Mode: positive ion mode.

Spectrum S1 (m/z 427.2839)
81.0699 40 C6H9+
95.0854 51 C7H11+
107.0854 38 C8H11+
109.0648 30 C7H9O+
109.1011 31 C8H13+
135.0803 27 C9H11O+
145.1010 31 C11H13+
149.0957 53 C10H13O+
151.0751 33 C9H11O2+
165.0907 92 C10H13O2+
166.0944 50
391.2634 32 C27H35O2+ loss of 2 H2O
409.2715 100
427.2823 87 precursor
Annotation: Tentative composition C27H39O4+. (p = 0.76). It comes off at 326 s.

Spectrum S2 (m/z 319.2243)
79.0542 13 C6H7+
81.0335 29 C5H5O+
81.0700 29 C6H9+
93.0696 15 C7H9+
95.0490 12 C6H7O+
95.0854 27 C7H11+
105.0698 13 C8H9+
107.0854 16 C8H11+
109.1010 16 C8H13+
113.0597 12 C6H9O2+
121.1010 14
301.2131 70 C18H30NaO2+ loss of H2O
301.2512 15
319.2238 100 precursor
Annotation: Tentative composition C18H32NaO3+. (p = 0.66). It comes off at 326 s.

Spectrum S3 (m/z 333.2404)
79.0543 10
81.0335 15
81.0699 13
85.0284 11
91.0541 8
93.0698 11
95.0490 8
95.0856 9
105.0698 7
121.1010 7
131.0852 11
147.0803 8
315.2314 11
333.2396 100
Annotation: Fragments with one fitting formula: 131.0852 C10H11+, 105.0698 C8H9+, 95.0856 C7H11+, 95.0490 C6H7O+, 93.0698 C7H9+, 91.0541 C7H7+, 85.0284 C4H5O2+, 81.0699 C6H9+, 81.0335 C5H5O+, 79.0543 C6H7+. It comes off at 334 s.

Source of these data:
Listed for the study as a whole: Homo sapiens, Solanum lycopersicum
Instrument: Q Exactive
Preparation in this study: Extraction in 70/30 MeOH/water, Oasis HLB SPE, resuspended with amitriptyline internal standard. UHPLC Kinetex C18 or C18 polar column, water/acetonitrile with formic acid, Q Exactive positive mode, data-dependent MS2.
Material: mixture of extracts
Method: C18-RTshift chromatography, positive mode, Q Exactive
Extract: 70/30 methanol/water, SPE
Group: mixture percent fecal 1_fecal 2_tomato_serum: 75_0_0_25
Project: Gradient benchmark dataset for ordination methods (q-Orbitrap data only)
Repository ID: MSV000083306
